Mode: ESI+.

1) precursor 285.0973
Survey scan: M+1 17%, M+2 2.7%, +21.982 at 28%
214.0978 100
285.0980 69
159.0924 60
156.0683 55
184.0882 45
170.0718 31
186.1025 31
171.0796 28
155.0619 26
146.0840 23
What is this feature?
Ranked ion formulas (unconfirmed): C14H13N4O3+ (score 0.74, explains 77%). The first would be C14H12N4O3 as [M+H]+. Under C14H13N4O3+: assigned ions: 214.0978 C12H12N3O+, 186.1025 C11H12N3+, 170.0718 C10H8N3+, 159.0924 C10H11N2+. RT = 6.6 min Energy setting: 15.

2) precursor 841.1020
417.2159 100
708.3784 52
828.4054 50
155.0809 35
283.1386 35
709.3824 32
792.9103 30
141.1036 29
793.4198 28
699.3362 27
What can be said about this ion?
Likely multiply charged ion. This ion alone may not settle the call. Confidence 0.90. The spectrum may be mixed. RT = 8.1 min Energy setting: 15.

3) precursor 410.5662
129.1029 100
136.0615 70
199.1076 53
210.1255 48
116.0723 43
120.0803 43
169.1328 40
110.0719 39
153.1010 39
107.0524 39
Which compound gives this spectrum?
By mass alone: 129.1029 C6H13N2O+, 120.0803 C8H10N+. Often a marker: 120.0803 (phenylalanine immonium); isomers are possible. The spectrum may be mixed. RT = 5.1 min Energy setting: 15.

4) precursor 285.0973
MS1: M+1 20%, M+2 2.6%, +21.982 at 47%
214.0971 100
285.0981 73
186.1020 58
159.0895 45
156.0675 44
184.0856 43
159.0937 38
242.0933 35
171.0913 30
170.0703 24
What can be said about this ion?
Losses from the precursor: HNCO to 242.0933. By mass alone: 171.0913 C11H11N2+. RT = 6.0 min Energy setting: 15.

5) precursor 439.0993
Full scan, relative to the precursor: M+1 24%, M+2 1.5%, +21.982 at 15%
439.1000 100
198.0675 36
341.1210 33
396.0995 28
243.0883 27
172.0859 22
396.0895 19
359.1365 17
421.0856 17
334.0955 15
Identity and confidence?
Likely formula C17H19N4O8P ([M+H]+, ion C17H20N4O8P+). RT = 6.2 min Energy setting: 15.

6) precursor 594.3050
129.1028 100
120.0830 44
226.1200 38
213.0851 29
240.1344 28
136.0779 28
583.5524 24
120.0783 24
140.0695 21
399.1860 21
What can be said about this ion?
By mass alone: 129.1028 C6H13N2O+. The spectrum may be mixed. RT = 7.9 min Energy setting: 15.

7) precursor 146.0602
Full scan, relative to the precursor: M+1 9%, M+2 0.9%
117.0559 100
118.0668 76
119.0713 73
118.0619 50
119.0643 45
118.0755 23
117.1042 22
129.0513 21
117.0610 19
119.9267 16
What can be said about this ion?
Ion formula C9H8NO+; adduct and structure open. This scan alone may not settle the call. RT = 4.3 min Energy setting: 15.

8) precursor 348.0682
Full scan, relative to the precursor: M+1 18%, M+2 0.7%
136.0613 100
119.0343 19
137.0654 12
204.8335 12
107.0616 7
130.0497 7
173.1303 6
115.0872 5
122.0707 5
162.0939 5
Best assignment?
Likely formula C10H14N5O7P ([M+H]+, ion C10H15N5O7P+). Confidence 0.77. RT = 5.0 min Energy setting: 15.
Assigned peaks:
115.0872 C5H11N2O+
119.0343 C4H7O4+
122.0707 C6H8N3+
130.0497 C5H8NO3+

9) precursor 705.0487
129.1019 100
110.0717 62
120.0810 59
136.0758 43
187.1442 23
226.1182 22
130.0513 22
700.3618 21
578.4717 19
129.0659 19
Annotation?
By mass alone: 129.0659 C5H9N2O2+, 120.0810 C8H10N+. Often a marker: 120.0810 (phenylalanine immonium); isomers are possible. The spectrum may be mixed. RT = 10.2 min Energy setting: 15.

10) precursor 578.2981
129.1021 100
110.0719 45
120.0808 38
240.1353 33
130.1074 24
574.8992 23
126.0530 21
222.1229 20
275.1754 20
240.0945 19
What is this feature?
By mass alone: 120.0808 C8H10N+. Often a marker: 120.0808 (phenylalanine immonium); isomers are possible. The spectrum may be mixed. RT = 7.7 min Energy setting: 15.

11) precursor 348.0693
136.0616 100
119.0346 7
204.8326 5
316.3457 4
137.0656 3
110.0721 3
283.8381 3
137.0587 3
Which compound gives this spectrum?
Likely formula C10H14N5O7P ([M+H]+, ion C10H15N5O7P+). Likely class: Purine nucleotides. Confidence 0.89. RT = 6.2 min Energy setting: 15.
Structure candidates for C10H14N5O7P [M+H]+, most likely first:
2'-Adenylic acid, Nc1ncnc2c1ncn2C1OC(CO)C(O)C1OP(=O)(O)O: 7%
N=c1ncn(C2OC(COP(=O)(O)O)C(O)C2O)c2nc[nH]c12: 3%
other: 90%

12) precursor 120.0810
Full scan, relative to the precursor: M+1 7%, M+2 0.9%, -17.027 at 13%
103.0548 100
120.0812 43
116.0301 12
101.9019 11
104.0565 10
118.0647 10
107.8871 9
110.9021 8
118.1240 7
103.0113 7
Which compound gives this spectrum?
Best ion formula, uncertain: C8H10N+. The call may need more than this one scan. Confidence 0.72. RT = 3.0 min Energy setting: 15.
Assigned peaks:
103.0548 C8H7+ loss of NH3
120.0812 C8H10N+ precursor

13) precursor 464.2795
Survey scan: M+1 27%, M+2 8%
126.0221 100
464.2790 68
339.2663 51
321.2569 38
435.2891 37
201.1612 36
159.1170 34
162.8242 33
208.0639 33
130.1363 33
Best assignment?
By mass alone: 159.1170 C12H15+. RT = 11.1 min Energy setting: 15.

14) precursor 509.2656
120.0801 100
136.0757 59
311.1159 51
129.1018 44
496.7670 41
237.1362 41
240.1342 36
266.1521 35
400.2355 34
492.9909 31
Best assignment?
By mass alone: 120.0801 C8H10N+. Often a marker: 120.0801 (phenylalanine immonium); isomers are possible. The spectrum may be mixed. RT = 7.2 min Energy setting: 15.

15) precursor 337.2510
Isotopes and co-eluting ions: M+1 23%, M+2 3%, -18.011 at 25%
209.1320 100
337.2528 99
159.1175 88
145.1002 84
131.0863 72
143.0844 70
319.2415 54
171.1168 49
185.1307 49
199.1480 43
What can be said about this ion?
Best ion formula, uncertain: C24H33O+. RT = 11.2 min Energy setting: 15.

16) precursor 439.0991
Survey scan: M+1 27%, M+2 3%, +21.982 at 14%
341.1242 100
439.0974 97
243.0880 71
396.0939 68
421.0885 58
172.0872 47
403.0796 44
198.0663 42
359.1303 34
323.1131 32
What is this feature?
Losses from the precursor: 2 H2O to 403.0796, HNCO to 396.0939, H3PO4 to 341.1242. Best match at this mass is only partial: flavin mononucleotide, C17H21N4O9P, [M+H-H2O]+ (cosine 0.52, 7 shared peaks). RT = 3.9 min Energy setting: 15.

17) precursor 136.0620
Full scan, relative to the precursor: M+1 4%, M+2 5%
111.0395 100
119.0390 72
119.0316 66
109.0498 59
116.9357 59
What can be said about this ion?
Ion formula C5H6N5+; adduct and structure open. This scan alone may not settle the call. RT = 3.6 min Energy setting: 15.

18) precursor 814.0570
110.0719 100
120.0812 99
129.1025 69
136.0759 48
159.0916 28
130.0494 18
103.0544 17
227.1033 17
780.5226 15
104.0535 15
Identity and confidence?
By mass alone: 159.0916 C10H11N2+, 130.0494 C5H8NO3+, 120.0812 C8H10N+, 103.0544 C8H7+. Often a marker: 159.0916 (tryptophan immonium), 120.0812 (phenylalanine immonium); isomers are possible. The spectrum may be mixed. RT = 10.4 min Energy setting: 15.

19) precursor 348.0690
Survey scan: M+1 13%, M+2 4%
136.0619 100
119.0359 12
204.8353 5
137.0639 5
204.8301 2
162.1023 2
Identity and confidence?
Likely formula C10H14N5O7P ([M+H]+, ion C10H15N5O7P+). Confidence 0.78. RT = 3.8 min Energy setting: 15.
Assigned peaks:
119.0359 C5H3N4+
136.0619 C5H6N5+

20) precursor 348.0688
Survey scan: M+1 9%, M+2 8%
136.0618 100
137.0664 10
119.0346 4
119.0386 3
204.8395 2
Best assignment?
Likely adenosine 5'-monophosphate, Nc1ncnc2c1ncn2C1OC(COP(=O)(O)O)C(O)C1O or a close isomer (C10H14N5O7P, [M+H]+). Confidence 0.84. RT = 4.1 min Energy setting: 15.
Structure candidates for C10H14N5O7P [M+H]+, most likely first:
adenosine 5'-monophosphate, Nc1ncnc2c1ncn2C1OC(COP(=O)(O)O)C(O)C1O: 28%
3'-AMP, Nc1ncnc2c1ncn2C1OC(CO)C(OP(=O)(O)O)C1O: 5%
2'-Adenylic acid, Nc1ncnc2c1ncn2C1OC(CO)C(O)C1OP(=O)(O)O: 4%
other: 63%
Assigned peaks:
136.0618 C5H6N5+

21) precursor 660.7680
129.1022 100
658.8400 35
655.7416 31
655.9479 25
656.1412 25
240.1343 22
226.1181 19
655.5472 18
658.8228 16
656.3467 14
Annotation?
Not annotated. The spectrum may be mixed. RT = 7.5 min Energy setting: 15.

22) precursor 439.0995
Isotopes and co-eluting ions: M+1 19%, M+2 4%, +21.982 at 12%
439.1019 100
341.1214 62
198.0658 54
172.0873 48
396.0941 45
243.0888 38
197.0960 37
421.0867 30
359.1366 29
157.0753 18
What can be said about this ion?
Likely formula C17H19N4O8P ([M+H]+, ion C17H20N4O8P+). Confidence 0.91. RT = 4.8 min Energy setting: 15.
Assigned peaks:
157.0753 C10H9N2+
172.0873 C10H10N3+
198.0658 C11H8N3O+
359.1366 C17H19N4O5+ loss of HPO3
396.0941 C16H19N3O7P+ loss of HNCO
439.1019 C17H20N4O8P+ precursor

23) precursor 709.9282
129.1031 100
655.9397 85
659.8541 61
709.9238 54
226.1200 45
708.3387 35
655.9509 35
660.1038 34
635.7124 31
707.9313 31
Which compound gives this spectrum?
By mass alone: 129.1031 C6H13N2O+. The spectrum may be mixed. RT = 7.9 min Energy setting: 15.

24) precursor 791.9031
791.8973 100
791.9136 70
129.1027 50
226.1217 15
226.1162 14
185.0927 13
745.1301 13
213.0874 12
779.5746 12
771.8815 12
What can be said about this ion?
Likely multiply charged ion. This ion alone may not settle the call. Confidence 0.90. The spectrum may be mixed. RT = 7.8 min Energy setting: 15.

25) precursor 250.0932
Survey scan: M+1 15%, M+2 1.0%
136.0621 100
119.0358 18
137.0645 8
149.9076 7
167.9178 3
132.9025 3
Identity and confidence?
Best ion formula, uncertain: C10H12N5O3+. This ion alone may not settle the call. Confidence 0.87. RT = 3.8 min Energy setting: 15.
Assigned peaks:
119.0358 C5H3N4+
136.0621 C5H6N5+

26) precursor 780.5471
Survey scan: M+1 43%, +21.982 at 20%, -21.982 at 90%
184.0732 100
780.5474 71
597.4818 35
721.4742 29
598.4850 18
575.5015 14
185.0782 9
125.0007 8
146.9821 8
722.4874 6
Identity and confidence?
Best ion formula, uncertain: C42H80NNaO8P+. Likely class: Glycerophospholipids. Confidence 0.62. RT = 11.7 min Energy setting: 15.
Assigned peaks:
146.9821 C2H5NaO4P+
780.5474 C42H80NNaO8P+ precursor

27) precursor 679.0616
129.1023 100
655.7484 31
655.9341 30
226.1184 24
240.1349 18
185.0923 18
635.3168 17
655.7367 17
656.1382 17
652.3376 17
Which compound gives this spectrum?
Not annotated. The spectrum may be mixed. RT = 7.8 min Energy setting: 15.

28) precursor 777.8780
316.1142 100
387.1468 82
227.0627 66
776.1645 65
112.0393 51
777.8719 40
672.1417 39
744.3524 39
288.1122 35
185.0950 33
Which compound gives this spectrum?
Likely multiply charged ion. This ion alone may not settle the call. Confidence 0.90. The spectrum may be mixed. RT = 6.8 min Energy setting: 15.

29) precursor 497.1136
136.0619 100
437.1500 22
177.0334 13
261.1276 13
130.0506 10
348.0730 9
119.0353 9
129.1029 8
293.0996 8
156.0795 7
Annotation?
By mass alone: 130.0506 C5H8NO3+, 129.1029 C6H13N2O+. The spectrum may be mixed. RT = 5.6 min Energy setting: 15.

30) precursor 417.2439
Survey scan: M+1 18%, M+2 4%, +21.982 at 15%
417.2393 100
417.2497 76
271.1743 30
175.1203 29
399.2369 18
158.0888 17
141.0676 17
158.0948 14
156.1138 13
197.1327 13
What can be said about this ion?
Losses from the precursor: H2O to 399.2369. RT = 3.0 min Energy setting: 15.

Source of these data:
MS platform: Waters SYNAPT G2-S
